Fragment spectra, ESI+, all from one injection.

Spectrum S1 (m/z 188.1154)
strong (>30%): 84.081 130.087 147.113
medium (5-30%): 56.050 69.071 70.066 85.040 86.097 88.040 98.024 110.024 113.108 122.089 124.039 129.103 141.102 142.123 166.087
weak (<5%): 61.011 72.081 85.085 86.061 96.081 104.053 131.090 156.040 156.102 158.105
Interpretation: Small ions: 147.113 C6H15N2O2+, 113.108 C6H13N2+, 86.097 C5H12N+, 85.040 C3H5N2O+, 84.081 C5H10N+, 70.066 C4H8N+, 69.071 C5H9+, 56.050 C3H6N+. Often a marker: 86.097 (leucine or isoleucine immonium), 84.081 (lysine or pipecolate immonium); isomers are possible. Formula: undetermined. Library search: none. Retention time: 0.4 min.

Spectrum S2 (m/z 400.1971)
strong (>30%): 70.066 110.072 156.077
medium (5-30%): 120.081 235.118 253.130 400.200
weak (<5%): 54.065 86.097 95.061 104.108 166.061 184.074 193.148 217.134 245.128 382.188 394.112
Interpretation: [M+H]+ of C20H25N5O4; a weak lead is NC(Cc1ccccc1)C(=O)N1CCCC1C(=O)NC(Cc1cnc[nH]1)C(=O)O or something close to it. Likely class: Polypeptides. Retention time: 1.4 min.
Candidates for C20H25N5O4 [M+H]+, with the chance of each: NC(Cc1ccccc1)C(=O)N1CCCC1C(=O)NC(Cc1cnc[nH]1)C(=O)O (0.62); O=C(O)C(Cc1cnc[nH]1)NC(=O)C(Cc1ccccc1)NC(=O)C1CCCN1 (0.12); something else (0.26)
Assigned peaks: m/z 70.066 C4H8N+; m/z 110.072 C5H8N3+; m/z 120.081 C8H10N+; m/z 156.077 C6H10N3O2+; m/z 253.130 C11H17N4O3+ (C9H9NO lost); m/z 382.188 C20H24N5O3+ (H2O lost); m/z 400.200 C20H26N5O4+ precursor

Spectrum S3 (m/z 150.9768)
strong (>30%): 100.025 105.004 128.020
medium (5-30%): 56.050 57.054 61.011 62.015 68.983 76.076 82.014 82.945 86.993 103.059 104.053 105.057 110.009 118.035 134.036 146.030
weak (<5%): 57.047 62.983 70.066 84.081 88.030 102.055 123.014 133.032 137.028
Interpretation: Formula: undetermined. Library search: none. Retention time: 0.3 min.

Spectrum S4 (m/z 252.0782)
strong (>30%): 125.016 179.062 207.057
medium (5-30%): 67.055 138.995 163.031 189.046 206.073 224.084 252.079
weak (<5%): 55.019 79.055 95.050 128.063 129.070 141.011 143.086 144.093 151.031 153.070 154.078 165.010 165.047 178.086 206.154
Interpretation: Ion C13H15ClNO2+, likely [M+H]+ of C13H14ClNO2; structure open. Likely class: Benzene and substituted derivatives. Retention time: 2.6 min.
Candidates for C13H14ClNO2 [M+H]+, with the chance of each: N-[(1S)-1-(2-chlorophenyl)-2-oxocyclohexyl]formamide, O=CNC1(c2ccccc2Cl)CCCCC1=O (in silico) (0.20); something else (0.80)
Assigned peaks: m/z 67.055 C5H7+ (C8H8ClNO2 lost); m/z 125.016 C7H6Cl+ (C6H9NO2 lost); m/z 138.995 C7H4ClO+ (C6H11NO lost); m/z 163.031 C10H8Cl+ (C3H7NO2 lost); m/z 179.062 C11H12Cl+ (C2H3NO2 lost); m/z 189.046 C12H10Cl+ (CH5NO2 lost); m/z 207.057 C12H12ClO+ (CH3NO lost); m/z 224.084 C12H15ClNO+ (CO lost); m/z 252.079 C13H15ClNO2+ precursor

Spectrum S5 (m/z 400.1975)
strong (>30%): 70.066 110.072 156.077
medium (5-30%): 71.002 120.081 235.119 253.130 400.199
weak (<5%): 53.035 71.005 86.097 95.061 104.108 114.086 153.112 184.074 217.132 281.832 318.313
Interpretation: [M+H]+ of C20H25N5O4; a weak lead is NC(Cc1ccccc1)C(=O)N1CCCC1C(=O)NC(Cc1cnc[nH]1)C(=O)O or something close to it. Likely class: Polypeptides. Retention time: 1.9 min.
Candidates for C20H25N5O4 [M+H]+, with the chance of each: NC(Cc1ccccc1)C(=O)N1CCCC1C(=O)NC(Cc1cnc[nH]1)C(=O)O (0.61); O=C(O)C(Cc1cnc[nH]1)NC(=O)C(Cc1ccccc1)NC(=O)C1CCCN1 (0.12); something else (0.27)
Assigned peaks: m/z 70.066 C4H8N+; m/z 86.097 C5H12N+; m/z 95.061 C5H7N2+; m/z 110.072 C5H8N3+; m/z 120.081 C8H10N+; m/z 156.077 C6H10N3O2+; m/z 235.119 C11H15N4O2+ (C9H11NO2 lost); m/z 253.130 C11H17N4O3+ (C9H9NO lost); m/z 400.199 C20H26N5O4+ precursor

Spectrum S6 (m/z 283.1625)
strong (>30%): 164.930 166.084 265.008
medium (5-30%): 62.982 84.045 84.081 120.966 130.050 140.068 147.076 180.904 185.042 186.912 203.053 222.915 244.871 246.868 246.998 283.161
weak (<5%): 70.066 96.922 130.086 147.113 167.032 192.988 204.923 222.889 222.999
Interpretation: Small ions: 147.076 C5H11N2O3+, 130.050 C5H8NO3+, 84.081 C5H10N+, 84.045 C4H6NO+. Formula: undetermined. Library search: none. Retention time: 0.3 min.

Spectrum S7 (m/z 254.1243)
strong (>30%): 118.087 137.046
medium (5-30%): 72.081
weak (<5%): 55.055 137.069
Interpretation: Ion formula probably C10H16N5O3+. Retention time: 0.4 min.
Candidates for C10H12N4O3 [M+NH4]+, with the chance of each: Didanosine, O=c1nc[nH]c2c1ncn2C1CCC(CO)O1 (0.30); something else (0.70)
Assigned peaks: m/z 72.081 C4H10N+ (C6H6N4O3 lost); m/z 118.087 C5H12NO2+ (C5H4N4O lost); m/z 137.046 C5H5N4O+ (C5H11NO2 lost)

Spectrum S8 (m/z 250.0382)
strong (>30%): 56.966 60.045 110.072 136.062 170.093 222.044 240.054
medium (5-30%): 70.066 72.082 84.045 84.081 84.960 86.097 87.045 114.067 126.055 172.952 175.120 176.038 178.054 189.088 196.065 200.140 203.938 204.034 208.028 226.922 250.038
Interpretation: Precursor loses CO to 222.044, CH2O2 to 204.034, C2H2O3 to 176.038. Small ions: 87.045 C4H7O2+, 84.081 C5H10N+, 84.045 C4H6NO+, 72.082 C4H10N+, 70.066 C4H8N+, 60.045 C2H6NO+. Often a marker: 84.045 (glutamate or glutamine fragment), 70.066 (proline immonium); isomers are possible. Formula: undetermined. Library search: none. Retention time: 0.8 min.

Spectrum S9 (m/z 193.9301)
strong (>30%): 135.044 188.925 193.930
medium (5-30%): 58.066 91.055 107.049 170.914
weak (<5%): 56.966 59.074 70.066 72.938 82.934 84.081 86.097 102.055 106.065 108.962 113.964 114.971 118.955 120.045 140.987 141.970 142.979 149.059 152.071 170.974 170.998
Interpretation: Formula: undetermined. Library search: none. Retention time: 0.8 min.

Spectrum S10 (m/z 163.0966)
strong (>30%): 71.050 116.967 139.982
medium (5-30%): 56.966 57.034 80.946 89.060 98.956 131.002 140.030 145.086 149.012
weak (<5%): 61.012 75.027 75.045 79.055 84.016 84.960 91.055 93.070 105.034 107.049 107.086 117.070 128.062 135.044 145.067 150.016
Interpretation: Ion formula C7H15O4+; adduct and structure open. Some main peaks are unassigned, so the spectrum may be mixed. Retention time: 2.0 min.

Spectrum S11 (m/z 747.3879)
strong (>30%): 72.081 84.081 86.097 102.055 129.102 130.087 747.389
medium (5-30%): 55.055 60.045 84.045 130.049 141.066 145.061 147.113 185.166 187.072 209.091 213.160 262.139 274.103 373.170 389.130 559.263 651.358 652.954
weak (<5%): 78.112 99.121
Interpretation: [M+H]+ of C31H54N8O13; a weak lead is CC(C)CC(NC(=O)C(N)C(C)C)C(=O)NC(CO)C(=O)NCC(=O)NC(CCC(=O)O)C(=O)NC(CC(=O)O)C(=O)NC(CCCCN)C(=O)O or something close to it. Retention time: 0.7 min.
Candidates for C31H54N8O13 [M+H]+, with the chance of each: CC(C)CC(NC(=O)C(N)C(C)C)C(=O)NC(CO)C(=O)NCC(=O)NC(CCC(=O)O)C(=O)NC(CC(=O)O)C(=O)NC(CCCCN)C(=O)O (0.33); something else (0.67)
Assigned peaks: m/z 55.055 C4H7+; m/z 60.045 C2H6NO+; m/z 72.081 C4H10N+; m/z 84.045 C4H6NO+; m/z 84.081 C5H10N+; m/z 86.097 C5H12N+; m/z 102.055 C4H8NO2+; m/z 129.102 C6H13N2O+; m/z 130.087 C6H12NO2+; m/z 141.066 C6H9N2O2+; m/z 145.061 C5H9N2O3+; m/z 147.113 C6H15N2O2+; m/z 185.166 C10H21N2O+; m/z 187.072 C7H11N2O4+; m/z 213.160 C11H21N2O2+; m/z 559.263 C24H39N4O11+ (C7H16N4O2 lost); m/z 651.358 C27H51N6O12+ (C4H4N2O lost); m/z 747.389 C31H55N8O13+ precursor

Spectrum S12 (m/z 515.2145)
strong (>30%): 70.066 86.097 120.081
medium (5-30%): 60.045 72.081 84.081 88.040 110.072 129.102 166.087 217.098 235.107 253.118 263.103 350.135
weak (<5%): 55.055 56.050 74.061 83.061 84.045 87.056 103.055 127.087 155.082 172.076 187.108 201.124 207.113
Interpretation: Ion C25H31N4O8+, likely [M+H]+ of C25H30N4O8; structure open. Likely class: Polypeptides. Retention time: 2.3 min.
Candidates for C25H30N4O8 [M+H]+, with the chance of each: NC(Cc1ccccc1)C(=O)NC(CC(=O)O)C(=O)NC(CO)C(=O)NC(Cc1ccccc1)C(=O)O (in silico) (0.20); something else (0.80)
Assigned peaks: m/z 56.050 C3H6N+; m/z 60.045 C2H6NO+; m/z 70.066 C4H8N+; m/z 72.081 C4H10N+; m/z 84.045 C4H6NO+; m/z 84.081 C5H10N+; m/z 86.097 C5H12N+; m/z 88.040 C3H6NO2+; m/z 103.055 C8H7+; m/z 110.072 C5H8N3+; m/z 120.081 C8H10N+; m/z 129.102 C6H13N2O+; m/z 155.082 C7H11N2O2+; m/z 166.087 C9H12NO2+; m/z 217.098 C12H13N2O2+; m/z 253.118 C12H17N2O4+; m/z 263.103 C13H15N2O4+; m/z 350.135 C16H20N3O6+ (C9H11NO2 lost)

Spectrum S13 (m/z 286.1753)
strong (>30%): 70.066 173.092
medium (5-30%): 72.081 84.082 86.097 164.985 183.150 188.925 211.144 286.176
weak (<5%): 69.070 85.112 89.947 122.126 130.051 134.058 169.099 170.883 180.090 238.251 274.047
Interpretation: [M+H]+ of C13H23N3O4; a weak lead is Ile-Pro-Gly, CCC(C)C(N)C(=O)N1CCCC1C(=O)NCC(=O)O or something close to it. Likely class: Carboxylic acids and derivatives. Retention time: 1.3 min.
Candidates for C13H23N3O4 [M+H]+, with the chance of each: Leu-Pro-Gly, CC(C)CC(N)C(=O)N1CCCC1C(=O)NCC(=O)O (0.30); Ile-Pro-Gly, CCC(C)C(N)C(=O)N1CCCC1C(=O)NCC(=O)O (0.10); something else (0.60)
Assigned peaks: m/z 70.066 C4H8N+; m/z 72.081 C4H10N+; m/z 84.082 C5H10N+; m/z 86.097 C5H12N+; m/z 169.099 C8H13N2O2+ (C5H11NO2 lost); m/z 173.092 C7H13N2O3+ (C6H11NO lost); m/z 183.150 C10H19N2O+ (C3H5NO3 lost); m/z 211.144 C11H19N2O2+ (C2H5NO2 lost); m/z 286.176 C13H24N3O4+ precursor

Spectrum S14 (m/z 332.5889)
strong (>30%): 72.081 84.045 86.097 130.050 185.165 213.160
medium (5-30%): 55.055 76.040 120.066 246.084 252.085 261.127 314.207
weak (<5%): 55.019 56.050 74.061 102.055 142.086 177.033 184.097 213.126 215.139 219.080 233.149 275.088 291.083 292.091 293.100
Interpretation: Small ions: 130.050 C5H8NO3+, 120.066 C4H10NO3+, 86.097 C5H12N+, 84.045 C4H6NO+, 76.040 C2H6NO2+, 72.081 C4H10N+, 55.055 C4H7+. Often a marker: 86.097 (leucine or isoleucine immonium), 84.045 (glutamate or glutamine fragment); isomers are possible. Formula: undetermined. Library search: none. Retention time: 1.5 min.

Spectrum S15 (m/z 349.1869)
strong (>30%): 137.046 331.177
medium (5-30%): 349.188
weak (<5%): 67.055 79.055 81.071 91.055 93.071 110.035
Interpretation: Formula candidates: C17H25N4O4+ (score 0.73, explains 100%). If right, neutral C17H24N4O4, [M+H]+. Assuming C17H25N4O4+: fragments: 331.177 C17H23N4O3+, 137.046 C5H5N4O+. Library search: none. Retention time: 2.5 min.

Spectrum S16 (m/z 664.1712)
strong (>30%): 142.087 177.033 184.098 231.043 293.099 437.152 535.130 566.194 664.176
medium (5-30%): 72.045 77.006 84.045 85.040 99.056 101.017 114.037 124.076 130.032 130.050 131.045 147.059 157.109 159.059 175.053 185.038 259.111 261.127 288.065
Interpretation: Precursor loses C5H7NO3 to 535.130. Small ions: 130.050 C5H8NO3+, 99.056 C4H7N2O+, 85.040 C3H5N2O+, 84.045 C4H6NO+, 72.045 C3H6NO+. Formula: undetermined. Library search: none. Retention time: 2.0 min.

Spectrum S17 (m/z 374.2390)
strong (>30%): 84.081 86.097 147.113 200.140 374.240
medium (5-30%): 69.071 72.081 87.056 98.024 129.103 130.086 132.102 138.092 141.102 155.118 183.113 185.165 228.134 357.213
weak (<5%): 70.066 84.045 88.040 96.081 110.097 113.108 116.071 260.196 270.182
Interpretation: [M+H]+ of C16H31N5O5; a weak lead is asparagylleucyllysine, CC(C)CC(NC(=O)C(N)CC(N)=O)C(=O)NC(CCCCN)C(=O)O or something close to it. Likely class: Polypeptides. Retention time: 0.4 min.
Candidates for C16H31N5O5 [M+H]+, with the chance of each: asparagylleucyllysine, CC(C)CC(NC(=O)C(N)CC(N)=O)C(=O)NC(CCCCN)C(=O)O (0.20); asparagylisoleucyllysine, CCC(C)C(NC(=O)C(N)CC(N)=O)C(=O)NC(CCCCN)C(=O)O (0.07); something else (0.73)
Assigned peaks: m/z 69.071 C5H9+; m/z 72.081 C4H10N+; m/z 84.081 C5H10N+; m/z 86.097 C5H12N+; m/z 87.056 C3H7N2O+; m/z 96.081 C6H10N+; m/z 98.024 C4H4NO2+; m/z 129.103 C6H13N2O+; m/z 130.086 C6H12NO2+; m/z 132.102 C6H14NO2+; m/z 138.092 C8H12NO+; m/z 141.102 C7H13N2O+; m/z 147.113 C6H15N2O2+; m/z 155.118 C8H15N2O+; m/z 183.113 C9H15N2O2+ (C7H17N3O3 lost); m/z 185.165 C10H21N2O+ (C6H11N3O4 lost); m/z 200.140 C9H18N3O2+ (C7H14N2O3 lost); m/z 228.134 C10H18N3O3+ (C6H14N2O2 lost); m/z 374.240 C16H32N5O5+ precursor

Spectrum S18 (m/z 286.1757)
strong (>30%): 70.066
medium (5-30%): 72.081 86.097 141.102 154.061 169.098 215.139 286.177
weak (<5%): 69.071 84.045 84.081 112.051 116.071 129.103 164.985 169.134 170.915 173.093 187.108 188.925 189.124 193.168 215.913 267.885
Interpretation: [M+H]+ of C13H23N3O4; a weak lead is Ala-Pro-Val, CC(N)C(=O)N1CCCC1C(=O)NC(C(=O)O)C(C)C or something close to it. Retention time: 0.7 min.
Candidates for C13H23N3O4 [M+H]+, with the chance of each: Ala-Pro-Val, CC(N)C(=O)N1CCCC1C(=O)NC(C(=O)O)C(C)C (0.64); something else (0.36)
Assigned peaks: m/z 70.066 C4H8N+; m/z 72.081 C4H10N+; m/z 86.097 C5H12N+; m/z 112.051 C4H6N3O+ (C9H18O3 lost); m/z 141.102 C7H13N2O+ (C6H11NO3 lost); m/z 154.061 C6H8N3O2+ (C7H16O2 lost); m/z 169.098 C8H13N2O2+ (C5H11NO2 lost); m/z 286.177 C13H24N3O4+ precursor

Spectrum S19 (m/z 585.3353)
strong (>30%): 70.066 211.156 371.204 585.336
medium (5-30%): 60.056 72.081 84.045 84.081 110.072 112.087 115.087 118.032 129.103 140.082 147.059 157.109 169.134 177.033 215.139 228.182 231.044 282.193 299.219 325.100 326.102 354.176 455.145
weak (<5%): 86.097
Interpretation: Ion C25H45N8O8+, likely [M+H]+ of C25H44N8O8; structure open. Likely class: Polypeptides. Retention time: 2.1 min.
Candidates for C25H44N8O8 [M+H]+, with the chance of each: CC(C)C(NC(=O)C1CCCN1C(=O)C(CC(=O)O)NC(=O)C(NC(=O)C(N)CCCNC(=N)N)C(C)C)C(=O)O (in silico) (0.16); something else (0.84)
Assigned peaks: m/z 70.066 C4H8N+; m/z 72.081 C4H10N+; m/z 84.045 C4H6NO+; m/z 84.081 C5H10N+; m/z 86.097 C5H12N+; m/z 110.072 C5H8N3+; m/z 112.087 C5H10N3+; m/z 115.087 C5H11N2O+; m/z 129.103 C6H13N2O+; m/z 140.082 C6H10N3O+; m/z 157.109 C6H13N4O+; m/z 169.134 C9H17N2O+; m/z 211.156 C10H19N4O+; m/z 215.139 C10H19N2O3+; m/z 228.182 C10H22N5O+; m/z 299.219 C13H27N6O2+; m/z 325.100 C7H15N7O8+•; m/z 326.102 C15H18O8+•; m/z 371.204 C15H27N6O5+; m/z 585.336 C25H45N8O8+ precursor

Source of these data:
Sample origin: Mus musculus
Acquired on: Q Exactive Plus
Preparation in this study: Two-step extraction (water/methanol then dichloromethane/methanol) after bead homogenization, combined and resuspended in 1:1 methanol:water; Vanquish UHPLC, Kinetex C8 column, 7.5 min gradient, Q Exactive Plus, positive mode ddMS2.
Latitude and longitude as deposited: 35.19 N, 97.44 W
Health: healthy
Extract: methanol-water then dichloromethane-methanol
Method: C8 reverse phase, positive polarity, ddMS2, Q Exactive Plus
Treatment: uninfected control
Material: lung tissue
Data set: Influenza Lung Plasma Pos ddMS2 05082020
